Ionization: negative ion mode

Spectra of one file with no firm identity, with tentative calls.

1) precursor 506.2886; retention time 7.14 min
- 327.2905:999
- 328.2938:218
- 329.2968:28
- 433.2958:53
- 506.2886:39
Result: Ion C24H45NO8P-, likely [M-H]- of C24H46NO8P; structure open. Class: Glycerophospholipids. This scan alone may not settle the call.
Fragment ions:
- 506.2886 precursor
- 327.2905 C20H39O3-
Candidates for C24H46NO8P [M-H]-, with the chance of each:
- CCCCCCCCC=CCCCCCCCC(=O)OCC(O)COP(=O)(O)OCCNC=O (in silico) 11%
- CCCCCCCCC=CCCCCCCCC(=O)OCC(C)OP(=O)(O)OCC(N)C(=O)O 5%
- not listed 84%

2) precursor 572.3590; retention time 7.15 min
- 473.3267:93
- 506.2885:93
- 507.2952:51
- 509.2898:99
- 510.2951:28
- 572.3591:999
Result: Tentative composition C33H50NO7-.
Fragment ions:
- 572.3591 precursor
- 509.2898 C31H41O6- (loss of C2H9NO)
- 473.3267 C29H45O5- (loss of C4H5NO2)

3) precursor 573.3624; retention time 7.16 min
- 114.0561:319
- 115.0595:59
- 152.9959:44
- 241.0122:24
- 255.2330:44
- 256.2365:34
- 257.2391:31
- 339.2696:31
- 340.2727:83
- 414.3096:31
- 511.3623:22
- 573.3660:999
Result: Ion C33H50NO7-, likely [M-H]- of C33H51NO7; structure open. What was isolated is the M+1 isotope of that ion.

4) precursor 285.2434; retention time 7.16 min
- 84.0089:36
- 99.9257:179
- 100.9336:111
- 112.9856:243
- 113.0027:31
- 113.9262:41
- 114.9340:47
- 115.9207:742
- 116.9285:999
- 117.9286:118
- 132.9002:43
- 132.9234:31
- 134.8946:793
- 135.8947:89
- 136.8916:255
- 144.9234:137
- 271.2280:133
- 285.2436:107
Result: Tentative composition C17H33O3-. Some main peaks are unassigned, so the spectrum may be mixed.

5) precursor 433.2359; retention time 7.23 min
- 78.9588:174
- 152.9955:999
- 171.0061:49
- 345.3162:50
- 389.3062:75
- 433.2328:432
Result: A weak lead: LPA 18:2, C21H39O7P, [M-H]-.
Fragment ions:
- 433.2328 precursor
- 171.0061 C3H8O6P-
- 152.9955 C3H6O5P-
- 78.9588 O3P-

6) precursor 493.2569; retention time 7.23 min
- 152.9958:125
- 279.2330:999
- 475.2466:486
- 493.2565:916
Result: Ion C23H42O9P-, likely [M-H]- of C23H43O9P; structure open.
Fragment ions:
- 493.2565 precursor
- 475.2466 C23H40O8P- (loss of H2O)
- 279.2330 C18H31O2-
- 152.9958 C3H6O5P-
Candidates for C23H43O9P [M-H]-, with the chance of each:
- CCCCCC=CCC=CCCCCCCCC(=O)OCC(O)COP(=O)(O)OCC(O)O (in silico) 14%
- CCCCCC=CCC=CCCCCCCCC(=O)OC(C(O)CO)C(O)COP(=O)(O)O (in silico) 4%
- not listed 82%

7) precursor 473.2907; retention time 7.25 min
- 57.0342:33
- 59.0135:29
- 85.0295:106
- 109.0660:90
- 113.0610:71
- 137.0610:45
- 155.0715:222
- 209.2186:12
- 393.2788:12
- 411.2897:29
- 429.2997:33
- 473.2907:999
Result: Tentatively Ambruticin, CCC1OC(C(C)=CC(C)C=CC2C(C)C2C=CC2OC(CC(=O)O)CC(O)C2O)CC=C1C (C28H42O6, [M-H]-). Class: Organooxygen compounds.
Fragment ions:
- 473.2907 precursor
- 411.2897 C27H39O3- (loss of CH2O3)
- 155.0715 C8H11O3-
- 137.0610 C8H9O2-
- 113.0610 C6H9O2-
- 109.0660 C7H9O-
- 85.0295 C4H5O2-
- 59.0135 C2H3O2-
- 57.0342 C3H5O-
Candidates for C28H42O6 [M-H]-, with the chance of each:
- Ambruticin, CCC1OC(C(C)=CC(C)C=CC2C(C)C2C=CC2OC(CC(=O)O)CC(O)C2O)CC=C1C 56%
- not listed 44%

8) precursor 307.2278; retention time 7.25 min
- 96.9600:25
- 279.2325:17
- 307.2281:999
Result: Tentative composition C19H31O3-.

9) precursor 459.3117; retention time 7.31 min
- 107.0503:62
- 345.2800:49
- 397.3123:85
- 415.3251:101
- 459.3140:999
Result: The ion is C28H43O5-. Class: Steroids and steroid derivatives.
Fragment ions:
- 459.3140 precursor
- 397.3123 C27H41O2- (loss of CH2O3)
- 345.2800 C23H37O2-
- 107.0503 C7H7O-

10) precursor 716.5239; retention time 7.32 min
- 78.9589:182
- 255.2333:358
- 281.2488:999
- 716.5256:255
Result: A weak lead: PE 34:1, C39H76NO8P, [M-H]-.
Fragment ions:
- 716.5256 precursor
- 281.2488 C18H33O2-
- 255.2333 C16H31O2-
- 78.9589 O3P-

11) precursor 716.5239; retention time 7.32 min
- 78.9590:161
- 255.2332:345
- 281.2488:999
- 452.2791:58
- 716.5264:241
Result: A weak lead: PE 34:1, C39H76NO8P, [M-H]-.
Fragment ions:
- 716.5264 precursor
- 452.2791 C21H43NO7P-
- 281.2488 C18H33O2-
- 255.2332 C16H31O2-
- 78.9590 O3P-

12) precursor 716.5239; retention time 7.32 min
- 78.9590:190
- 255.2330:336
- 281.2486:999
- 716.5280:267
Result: A weak lead: PE 34:1, C39H76NO8P, [M-H]-.
Fragment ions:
- 716.5280 precursor
- 281.2486 C18H33O2-
- 255.2330 C16H31O2-
- 78.9590 O3P-

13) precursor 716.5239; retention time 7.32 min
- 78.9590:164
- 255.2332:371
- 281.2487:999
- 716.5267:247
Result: A weak lead: PE 34:1, C39H76NO8P, [M-H]-.
Fragment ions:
- 716.5267 precursor
- 281.2487 C18H33O2-
- 255.2332 C16H31O2-
- 78.9590 O3P-

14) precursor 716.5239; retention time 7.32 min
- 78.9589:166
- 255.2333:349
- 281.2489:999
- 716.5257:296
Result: A weak lead: PE 34:1, C39H76NO8P, [M-H]-.
Fragment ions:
- 716.5257 precursor
- 281.2489 C18H33O2-
- 255.2333 C16H31O2-
- 78.9589 O3P-

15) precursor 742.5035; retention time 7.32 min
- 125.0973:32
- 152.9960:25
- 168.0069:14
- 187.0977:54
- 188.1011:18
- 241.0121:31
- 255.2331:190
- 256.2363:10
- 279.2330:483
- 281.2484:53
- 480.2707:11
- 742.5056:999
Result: A weak lead: PS O-34:3, C40H74NO9P, [M-H]-. This scan alone may not settle the call.
Fragment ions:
- 742.5056 precursor
- 281.2484 C18H33O2-
- 279.2330 C18H31O2-
- 255.2331 C16H31O2-
- 241.0121 C6H10O8P-
- 187.0977 C9H15O4-
- 152.9960 C3H6O5P-
- 125.0973 C8H13O-

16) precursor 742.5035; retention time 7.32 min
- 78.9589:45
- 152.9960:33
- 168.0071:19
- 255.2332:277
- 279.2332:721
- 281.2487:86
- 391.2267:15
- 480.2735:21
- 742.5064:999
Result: Ion C40H73NO9P-, likely [M-H]- of C40H74NO9P; structure open. Class: Glycerophospholipids.
Fragment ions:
- 742.5064 precursor
- 281.2487 C18H33O2-
- 279.2332 C18H31O2-
- 255.2332 C16H31O2-
- 152.9960 C3H6O5P-
- 78.9589 O3P-
Candidates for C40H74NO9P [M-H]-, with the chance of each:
- CCCCCC=CCC=CCCCCCCCC(=O)OC(COC(=O)CCCCCCCCCCCCCCC)COP(=O)(O)OCCNC=O (in silico) 16%
- not listed 84%

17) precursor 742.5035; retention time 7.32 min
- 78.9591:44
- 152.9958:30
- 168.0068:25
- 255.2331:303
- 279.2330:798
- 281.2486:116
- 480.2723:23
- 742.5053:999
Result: Ion C40H73NO9P-, likely [M-H]- of C40H74NO9P; structure open. Class: Glycerophospholipids.
Fragment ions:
- 742.5053 precursor
- 281.2486 C18H33O2-
- 279.2330 C18H31O2-
- 255.2331 C16H31O2-
- 78.9591 O3P-
Candidates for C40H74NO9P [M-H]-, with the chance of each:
- CCCCCC=CCC=CCCCCCCCC(=O)OC(COC(=O)CCCCCCCCCCCCCCC)COP(=O)(O)OCCNC=O (in silico) 6%
- CCCCCC=CCC=CCCCCCCCC(=O)OC(COC(=O)CCCCCCCCCCCCCCC)COP(=O)(O)OCC(N)C=O (in silico) 3%
- not listed 91%

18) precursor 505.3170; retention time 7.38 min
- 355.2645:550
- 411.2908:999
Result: The ion is C29H45O7-. This scan alone may not settle the call.
Fragment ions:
- 411.2908 C27H39O3- (loss of C2H6O4)
- 355.2645 C24H35O2-

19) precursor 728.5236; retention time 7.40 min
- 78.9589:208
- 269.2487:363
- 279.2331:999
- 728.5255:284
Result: Ion C40H75NO8P-, likely [M-H]- of C40H76NO8P; structure open. Class: Glycerophospholipids.
Fragment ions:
- 728.5255 precursor
- 279.2331 C18H31O2-
- 269.2487 C17H33O2-
- 78.9589 O3P-

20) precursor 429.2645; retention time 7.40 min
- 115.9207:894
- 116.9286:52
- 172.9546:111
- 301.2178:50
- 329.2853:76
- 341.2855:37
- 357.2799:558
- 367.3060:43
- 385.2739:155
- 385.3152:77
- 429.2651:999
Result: Ion C26H37O5-, likely [M-H]- of C26H38O5; structure open.

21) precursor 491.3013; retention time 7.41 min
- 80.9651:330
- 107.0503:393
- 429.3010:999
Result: Tentative composition C28H43O7-. Class: Steroids and steroid derivatives.
Fragment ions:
- 429.3010 C27H41O4- (loss of CH2O3)
- 107.0503 C7H7O-

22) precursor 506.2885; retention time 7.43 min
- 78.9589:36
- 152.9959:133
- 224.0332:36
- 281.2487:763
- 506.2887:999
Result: Ion C24H45NO8P-, likely [M-H]- of C24H46NO8P; structure open. Class: Glycerophospholipids.
Fragment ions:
- 506.2887 precursor
- 281.2487 C18H33O2-
- 224.0332 C6H11NO6P-
- 152.9959 C3H6O5P-
- 78.9589 O3P-
Candidates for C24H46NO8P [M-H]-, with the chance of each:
- CCCCCCCCC=CCCCCCCCC(=O)OCC(O)COP(=O)(O)OCCNC=O (in silico) 7%
- CCCCCCCCC=CCCCCCCCC(=O)OCC(C)OP(=O)(O)OCC(N)C(=O)O 4%
- not listed 89%

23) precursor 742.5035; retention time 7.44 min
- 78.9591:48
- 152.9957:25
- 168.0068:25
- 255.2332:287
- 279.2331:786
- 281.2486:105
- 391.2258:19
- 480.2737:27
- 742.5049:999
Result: Ion C40H73NO9P-, likely [M-H]- of C40H74NO9P; structure open. Class: Glycerophospholipids.
Fragment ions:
- 742.5049 precursor
- 281.2486 C18H33O2-
- 279.2331 C18H31O2-
- 255.2332 C16H31O2-
- 78.9591 O3P-
Candidates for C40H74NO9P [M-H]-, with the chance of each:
- CCCCCC=CCC=CCCCCCCCC(=O)OC(COC(=O)CCCCCCCCCCCCCCC)COP(=O)(O)OCCNC=O (in silico) 16%
- not listed 84%

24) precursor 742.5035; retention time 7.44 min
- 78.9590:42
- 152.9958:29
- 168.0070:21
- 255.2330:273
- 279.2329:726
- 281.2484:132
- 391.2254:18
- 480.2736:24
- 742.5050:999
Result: Ion C40H73NO9P-, likely [M-H]- of C40H74NO9P; structure open. Class: Glycerophospholipids.
Fragment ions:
- 742.5050 precursor
- 281.2484 C18H33O2-
- 279.2329 C18H31O2-
- 255.2330 C16H31O2-
- 78.9590 O3P-
Candidates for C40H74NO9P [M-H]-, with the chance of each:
- CCCCCC=CCC=CCCCCCCCC(=O)OC(COC(=O)CCCCCCCCCCCCCCC)COP(=O)(O)OCCNC=O (in silico) 6%
- CCCCCC=CCC=CCCCCCCCC(=O)OC(COC(=O)CCCCCCCCCCCCCCC)COP(=O)(O)OCC(N)C=O (in silico) 3%
- not listed 91%

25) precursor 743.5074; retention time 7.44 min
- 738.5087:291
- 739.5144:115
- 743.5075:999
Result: Tentative composition C40H73NO9P-. What was isolated is the M+1 isotope of that ion.
